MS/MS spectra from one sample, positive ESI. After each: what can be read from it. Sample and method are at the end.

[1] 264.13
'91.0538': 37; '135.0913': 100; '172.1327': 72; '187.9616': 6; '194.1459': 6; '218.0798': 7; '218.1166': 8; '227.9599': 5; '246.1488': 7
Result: No formula scored well. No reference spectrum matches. Elutes at 252 s.

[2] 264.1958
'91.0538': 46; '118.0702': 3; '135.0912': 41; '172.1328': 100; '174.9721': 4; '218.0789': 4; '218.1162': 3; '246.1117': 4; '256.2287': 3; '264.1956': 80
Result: No formula scored well. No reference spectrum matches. Elutes at 254 s.

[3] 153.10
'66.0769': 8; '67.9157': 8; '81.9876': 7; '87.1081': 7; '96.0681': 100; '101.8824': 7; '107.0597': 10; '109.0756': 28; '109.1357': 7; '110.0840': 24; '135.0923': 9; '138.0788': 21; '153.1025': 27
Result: No formula scored well. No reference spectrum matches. Elutes at 258 s.

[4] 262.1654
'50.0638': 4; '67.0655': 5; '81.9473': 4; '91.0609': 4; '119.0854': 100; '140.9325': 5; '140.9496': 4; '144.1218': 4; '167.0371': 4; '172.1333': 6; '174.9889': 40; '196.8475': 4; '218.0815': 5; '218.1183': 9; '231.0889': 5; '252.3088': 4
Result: No formula scored well. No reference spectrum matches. Elutes at 266 s.

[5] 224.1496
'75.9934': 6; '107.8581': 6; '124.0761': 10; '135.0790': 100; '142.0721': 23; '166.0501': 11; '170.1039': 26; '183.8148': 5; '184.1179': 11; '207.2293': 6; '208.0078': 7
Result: No formula scored well. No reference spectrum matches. Elutes at 270 s.

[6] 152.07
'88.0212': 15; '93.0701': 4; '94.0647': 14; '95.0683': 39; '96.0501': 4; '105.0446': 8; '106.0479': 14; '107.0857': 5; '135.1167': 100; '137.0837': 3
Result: No formula scored well. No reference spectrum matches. Elutes at 276 s.

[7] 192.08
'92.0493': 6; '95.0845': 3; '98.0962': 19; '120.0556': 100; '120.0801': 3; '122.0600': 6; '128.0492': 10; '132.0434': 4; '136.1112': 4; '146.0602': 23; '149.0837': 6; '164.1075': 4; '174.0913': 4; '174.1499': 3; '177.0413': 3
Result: No formula scored well. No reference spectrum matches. Elutes at 284 s.

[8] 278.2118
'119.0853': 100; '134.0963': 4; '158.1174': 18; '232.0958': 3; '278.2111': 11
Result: No formula scored well. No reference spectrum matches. Elutes at 290 s.

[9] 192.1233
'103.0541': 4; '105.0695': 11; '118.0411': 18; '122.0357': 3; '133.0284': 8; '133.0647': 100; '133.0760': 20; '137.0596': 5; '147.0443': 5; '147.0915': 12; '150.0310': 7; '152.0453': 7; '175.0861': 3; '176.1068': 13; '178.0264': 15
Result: No formula scored well. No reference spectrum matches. Elutes at 292 s.

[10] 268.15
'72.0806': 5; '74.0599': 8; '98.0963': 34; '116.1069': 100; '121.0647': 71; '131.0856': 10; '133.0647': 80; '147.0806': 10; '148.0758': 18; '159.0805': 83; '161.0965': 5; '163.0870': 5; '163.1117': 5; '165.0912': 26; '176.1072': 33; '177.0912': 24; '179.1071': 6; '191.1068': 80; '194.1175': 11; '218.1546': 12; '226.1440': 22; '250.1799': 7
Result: No formula scored well. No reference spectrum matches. Elutes at 294 s.

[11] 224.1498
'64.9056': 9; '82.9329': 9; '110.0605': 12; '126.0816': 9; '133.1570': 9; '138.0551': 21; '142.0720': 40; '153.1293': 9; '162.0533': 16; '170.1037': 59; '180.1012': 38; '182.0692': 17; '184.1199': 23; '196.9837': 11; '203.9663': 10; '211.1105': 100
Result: No formula scored well. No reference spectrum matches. Elutes at 299 s.

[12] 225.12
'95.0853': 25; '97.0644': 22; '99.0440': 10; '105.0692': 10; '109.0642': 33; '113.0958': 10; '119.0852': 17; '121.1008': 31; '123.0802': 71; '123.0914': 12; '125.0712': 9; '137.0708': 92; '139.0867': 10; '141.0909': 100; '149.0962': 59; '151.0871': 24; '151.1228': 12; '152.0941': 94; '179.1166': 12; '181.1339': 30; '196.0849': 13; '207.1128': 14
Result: No formula scored well. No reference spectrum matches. Elutes at 340 s.

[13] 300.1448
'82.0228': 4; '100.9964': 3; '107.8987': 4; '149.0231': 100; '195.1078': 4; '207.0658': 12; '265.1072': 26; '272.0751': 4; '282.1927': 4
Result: No formula scored well. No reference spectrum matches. Elutes at 346 s.

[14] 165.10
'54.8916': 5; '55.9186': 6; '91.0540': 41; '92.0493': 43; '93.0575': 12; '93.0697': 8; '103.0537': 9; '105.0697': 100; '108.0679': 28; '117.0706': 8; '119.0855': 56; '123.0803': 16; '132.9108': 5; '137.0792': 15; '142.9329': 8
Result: No formula scored well. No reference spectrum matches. Elutes at 372 s.

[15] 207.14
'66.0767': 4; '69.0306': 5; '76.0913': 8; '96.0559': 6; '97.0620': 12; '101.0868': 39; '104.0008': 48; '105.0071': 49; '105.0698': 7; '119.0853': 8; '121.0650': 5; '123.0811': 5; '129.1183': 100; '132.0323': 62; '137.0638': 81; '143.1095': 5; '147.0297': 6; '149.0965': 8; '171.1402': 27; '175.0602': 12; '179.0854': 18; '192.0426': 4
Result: No formula scored well. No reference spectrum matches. Elutes at 416 s.

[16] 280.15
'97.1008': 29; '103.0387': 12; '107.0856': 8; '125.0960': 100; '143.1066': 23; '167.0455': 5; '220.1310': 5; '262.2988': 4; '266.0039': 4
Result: No formula scored well. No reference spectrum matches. Elutes at 457 s.

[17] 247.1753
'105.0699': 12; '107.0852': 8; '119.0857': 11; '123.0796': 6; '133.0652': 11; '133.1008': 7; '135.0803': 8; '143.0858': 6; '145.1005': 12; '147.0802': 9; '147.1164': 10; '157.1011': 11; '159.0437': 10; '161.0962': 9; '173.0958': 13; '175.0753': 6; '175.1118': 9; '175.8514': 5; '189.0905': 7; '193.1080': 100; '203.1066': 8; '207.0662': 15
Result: No formula scored well. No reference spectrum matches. Elutes at 492 s.

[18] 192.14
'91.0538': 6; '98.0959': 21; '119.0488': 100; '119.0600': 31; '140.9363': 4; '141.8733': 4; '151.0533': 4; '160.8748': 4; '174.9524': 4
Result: No formula scored well. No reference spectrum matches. Elutes at 504 s.

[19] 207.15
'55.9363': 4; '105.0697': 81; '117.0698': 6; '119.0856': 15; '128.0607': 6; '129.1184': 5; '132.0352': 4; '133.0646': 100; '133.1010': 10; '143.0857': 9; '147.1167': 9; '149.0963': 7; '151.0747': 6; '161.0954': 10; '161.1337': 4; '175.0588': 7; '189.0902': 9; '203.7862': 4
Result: No formula scored well. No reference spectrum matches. Elutes at 513 s.

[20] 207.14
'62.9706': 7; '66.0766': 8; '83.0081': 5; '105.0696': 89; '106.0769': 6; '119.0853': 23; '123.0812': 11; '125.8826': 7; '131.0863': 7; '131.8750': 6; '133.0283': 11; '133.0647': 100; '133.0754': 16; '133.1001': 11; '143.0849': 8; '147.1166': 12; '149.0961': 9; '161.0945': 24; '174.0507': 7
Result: No formula scored well. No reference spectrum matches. Elutes at 519 s.

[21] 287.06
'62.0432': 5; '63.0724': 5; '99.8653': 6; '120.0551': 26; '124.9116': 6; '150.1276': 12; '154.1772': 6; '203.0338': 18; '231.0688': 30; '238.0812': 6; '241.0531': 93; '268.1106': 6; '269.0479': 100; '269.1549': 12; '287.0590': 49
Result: No formula scored well. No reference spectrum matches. Elutes at 539 s.

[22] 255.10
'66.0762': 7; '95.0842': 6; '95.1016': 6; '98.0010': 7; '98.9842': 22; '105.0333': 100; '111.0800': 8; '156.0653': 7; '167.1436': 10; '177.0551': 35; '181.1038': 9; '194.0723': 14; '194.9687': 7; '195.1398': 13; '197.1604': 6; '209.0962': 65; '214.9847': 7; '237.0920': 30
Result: No formula scored well. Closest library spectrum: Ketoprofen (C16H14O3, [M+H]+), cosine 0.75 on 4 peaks; too weak to name it. Elutes at 580 s.

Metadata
Mass spectrometer: LTQ Orbitrap XL
Preparation in this study: LC-HRMS/MS on LTQ Orbitrap XL, positive electrospray ionization mode.
Study design: Non-target screening of polar organic contaminants in Swiss wastewater effluent using high resolution MS/MS.
Material: wastewater effluent
Method: positive mode, LTQ Orbitrap XL
Project: Characterising Swiss Wastewater with HR-MS/MS 2014
